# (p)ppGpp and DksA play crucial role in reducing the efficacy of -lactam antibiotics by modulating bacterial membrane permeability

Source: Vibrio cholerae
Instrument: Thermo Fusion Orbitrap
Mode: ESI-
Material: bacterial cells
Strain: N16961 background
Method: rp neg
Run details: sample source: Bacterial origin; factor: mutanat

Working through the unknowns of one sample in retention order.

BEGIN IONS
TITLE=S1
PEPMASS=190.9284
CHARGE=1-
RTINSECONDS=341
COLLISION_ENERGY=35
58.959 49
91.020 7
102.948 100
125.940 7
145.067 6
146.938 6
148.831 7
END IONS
Reads as inorganic or metal-containing ion. Confidence 0.80.

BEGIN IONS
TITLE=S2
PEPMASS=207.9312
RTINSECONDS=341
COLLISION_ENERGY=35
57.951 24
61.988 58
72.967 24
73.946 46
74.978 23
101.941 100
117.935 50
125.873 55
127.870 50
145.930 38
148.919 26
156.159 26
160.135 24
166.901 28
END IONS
Reads as inorganic or metal-containing ion. Confidence 0.80.

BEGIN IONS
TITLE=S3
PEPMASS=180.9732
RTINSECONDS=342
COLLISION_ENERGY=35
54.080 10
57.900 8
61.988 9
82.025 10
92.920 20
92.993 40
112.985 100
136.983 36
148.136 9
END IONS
[M-H+HCOONa]- of C2HF3O2, probably Trifluoroacetic acid, O=C(O)C(F)(F)F. Another ion of the same compound would help confirm this. Confidence 0.74.
Peak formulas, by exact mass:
112.985 C2F3O2- (CHNaO2 lost)
136.983 C2HF3NaO2- (CO2 lost)

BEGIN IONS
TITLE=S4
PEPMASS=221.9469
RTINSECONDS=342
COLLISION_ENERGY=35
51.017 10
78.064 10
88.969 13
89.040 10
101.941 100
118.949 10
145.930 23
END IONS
Reads as inorganic or metal-containing ion. Confidence 0.80.

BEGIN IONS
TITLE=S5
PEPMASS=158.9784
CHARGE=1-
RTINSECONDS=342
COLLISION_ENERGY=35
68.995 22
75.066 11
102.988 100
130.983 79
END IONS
Likely magnesium adduct ion: MgC3H3O6-. This scan alone may not settle the call. Confidence 0.84.

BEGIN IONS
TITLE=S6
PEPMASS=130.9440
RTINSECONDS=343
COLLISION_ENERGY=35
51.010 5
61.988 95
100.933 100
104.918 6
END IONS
Reads as inorganic or metal-containing ion. This scan alone may not settle the call. Confidence 0.78. The spectrum may be mixed.

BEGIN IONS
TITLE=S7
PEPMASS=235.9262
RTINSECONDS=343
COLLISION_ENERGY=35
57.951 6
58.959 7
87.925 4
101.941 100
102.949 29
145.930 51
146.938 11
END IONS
Reads as inorganic or metal-containing ion. Confidence 0.80.

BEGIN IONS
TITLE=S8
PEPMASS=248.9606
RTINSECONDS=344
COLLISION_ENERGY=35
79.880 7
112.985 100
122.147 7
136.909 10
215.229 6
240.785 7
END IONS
Reads as inorganic or metal-containing ion. Confidence 0.65.

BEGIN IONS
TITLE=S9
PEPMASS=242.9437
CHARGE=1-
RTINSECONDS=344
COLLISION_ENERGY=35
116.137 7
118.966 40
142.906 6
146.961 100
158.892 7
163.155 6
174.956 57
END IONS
Reads as inorganic or metal-containing ion. This scan alone may not settle the call. Confidence 0.78.

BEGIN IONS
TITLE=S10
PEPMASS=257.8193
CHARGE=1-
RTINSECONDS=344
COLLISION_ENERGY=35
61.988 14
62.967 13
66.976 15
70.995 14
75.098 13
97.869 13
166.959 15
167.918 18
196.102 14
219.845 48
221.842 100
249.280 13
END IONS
Reads as inorganic or metal-containing ion. Confidence 0.80.

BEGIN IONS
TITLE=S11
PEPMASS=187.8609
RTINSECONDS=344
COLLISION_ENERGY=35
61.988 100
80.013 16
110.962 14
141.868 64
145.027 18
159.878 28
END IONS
Reads as inorganic or metal-containing ion. This scan alone may not settle the call. Confidence 0.78.

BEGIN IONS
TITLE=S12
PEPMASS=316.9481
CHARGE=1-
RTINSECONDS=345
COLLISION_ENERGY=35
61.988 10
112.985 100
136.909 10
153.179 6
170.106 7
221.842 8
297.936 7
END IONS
Reads as inorganic or metal-containing ion. Confidence 0.80.

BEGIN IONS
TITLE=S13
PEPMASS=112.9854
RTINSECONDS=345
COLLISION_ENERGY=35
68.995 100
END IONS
Tentatively Trifluoroacetic acid, O=C(O)C(F)(F)F (C2HF3O2, [M-H]-). Confidence 0.51.
Peak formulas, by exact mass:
68.995 CF3- (CO2 lost)
Chance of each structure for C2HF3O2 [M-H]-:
Trifluoroacetic acid, O=C(O)C(F)(F)F (0.51)
none of these (0.49)

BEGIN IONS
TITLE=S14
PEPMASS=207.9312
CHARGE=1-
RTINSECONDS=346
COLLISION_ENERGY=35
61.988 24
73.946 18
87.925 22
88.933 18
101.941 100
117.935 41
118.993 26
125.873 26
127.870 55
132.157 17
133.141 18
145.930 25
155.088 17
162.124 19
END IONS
Reads as inorganic or metal-containing ion. Confidence 0.80.

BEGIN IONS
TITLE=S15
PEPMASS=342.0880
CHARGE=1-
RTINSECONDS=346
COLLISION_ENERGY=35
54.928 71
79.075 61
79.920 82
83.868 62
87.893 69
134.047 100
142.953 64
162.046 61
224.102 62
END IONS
[M+HCOO]- of C11H15N5O3S; a weak lead is 5'-methylthioadenosine, CSCC1OC(n2cnc3c(N)ncnc32)C(O)C1O or something close to it. Some main peaks are unassigned, so the spectrum may be mixed.

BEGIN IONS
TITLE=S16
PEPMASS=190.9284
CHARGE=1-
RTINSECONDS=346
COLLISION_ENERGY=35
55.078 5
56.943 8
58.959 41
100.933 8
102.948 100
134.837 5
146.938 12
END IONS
Reads as inorganic or metal-containing ion. Confidence 0.80.

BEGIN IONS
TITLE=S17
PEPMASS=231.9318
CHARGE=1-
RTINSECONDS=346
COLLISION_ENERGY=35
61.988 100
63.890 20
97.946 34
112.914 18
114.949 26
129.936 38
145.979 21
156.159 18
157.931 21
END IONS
Reads as inorganic or metal-containing ion. Confidence 0.65.

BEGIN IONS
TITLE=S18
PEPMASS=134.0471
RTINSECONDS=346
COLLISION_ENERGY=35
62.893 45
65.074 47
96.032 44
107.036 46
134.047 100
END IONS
Composition C5H4N5-; not identified further. This scan alone may not settle the call.

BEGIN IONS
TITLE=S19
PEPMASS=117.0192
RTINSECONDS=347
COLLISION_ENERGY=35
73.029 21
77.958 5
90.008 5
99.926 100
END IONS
Composition C4H5O4-; not identified further. Some main peaks are unassigned, so the spectrum may be mixed. The spectrum may be mixed.

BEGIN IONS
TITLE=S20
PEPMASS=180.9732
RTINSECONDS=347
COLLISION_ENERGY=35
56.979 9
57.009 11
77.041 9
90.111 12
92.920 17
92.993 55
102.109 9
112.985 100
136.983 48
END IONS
Reads as inorganic or metal-containing ion. Confidence 0.80.

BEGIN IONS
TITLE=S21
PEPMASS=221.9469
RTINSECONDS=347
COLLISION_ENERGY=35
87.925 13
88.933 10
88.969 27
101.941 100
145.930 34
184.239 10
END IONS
Reads as inorganic or metal-containing ion. Confidence 0.80.

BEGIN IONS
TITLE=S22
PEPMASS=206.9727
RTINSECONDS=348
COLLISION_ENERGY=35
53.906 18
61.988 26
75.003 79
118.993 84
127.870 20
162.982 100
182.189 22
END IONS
Reads as inorganic or metal-containing ion. This scan alone may not settle the call. Confidence 0.78.

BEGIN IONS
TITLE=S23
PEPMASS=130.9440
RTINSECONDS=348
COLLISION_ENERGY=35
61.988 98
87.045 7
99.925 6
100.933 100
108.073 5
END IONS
Reads as inorganic or metal-containing ion. Confidence 0.80. The spectrum may be mixed.

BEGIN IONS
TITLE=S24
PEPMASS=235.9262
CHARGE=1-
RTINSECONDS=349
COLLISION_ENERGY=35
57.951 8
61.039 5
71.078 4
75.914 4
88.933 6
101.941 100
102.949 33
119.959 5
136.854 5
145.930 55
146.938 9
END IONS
Reads as inorganic or metal-containing ion. Confidence 0.80.

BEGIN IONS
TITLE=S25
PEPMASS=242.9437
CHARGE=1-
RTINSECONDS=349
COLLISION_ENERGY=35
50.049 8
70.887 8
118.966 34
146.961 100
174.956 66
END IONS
Reads as inorganic or metal-containing ion. This scan alone may not settle the call. Confidence 0.78.

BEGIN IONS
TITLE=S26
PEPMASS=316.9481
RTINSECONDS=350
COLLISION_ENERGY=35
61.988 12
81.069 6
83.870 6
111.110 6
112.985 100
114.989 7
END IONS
Reads as inorganic or metal-containing ion. This scan alone may not settle the call. Confidence 0.78.

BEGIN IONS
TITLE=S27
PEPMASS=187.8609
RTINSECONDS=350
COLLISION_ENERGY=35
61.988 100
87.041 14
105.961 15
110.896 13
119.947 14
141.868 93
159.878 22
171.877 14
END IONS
Reads as inorganic or metal-containing ion. Confidence 0.80.

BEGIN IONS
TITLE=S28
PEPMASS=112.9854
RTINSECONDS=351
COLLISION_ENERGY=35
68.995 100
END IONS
Tentatively Trifluoroacetic acid, O=C(O)C(F)(F)F (C2HF3O2, [M-H]-). Confidence 0.60.
Peak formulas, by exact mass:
68.995 CF3- (CO2 lost)
Chance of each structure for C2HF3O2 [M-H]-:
Trifluoroacetic acid, O=C(O)C(F)(F)F (0.60)
none of these (0.40)

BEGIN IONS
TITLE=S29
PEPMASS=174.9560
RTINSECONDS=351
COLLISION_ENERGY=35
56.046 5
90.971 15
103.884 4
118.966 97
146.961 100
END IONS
Likely calcium adduct ion: CaC3H3O6-. Confidence 0.89.
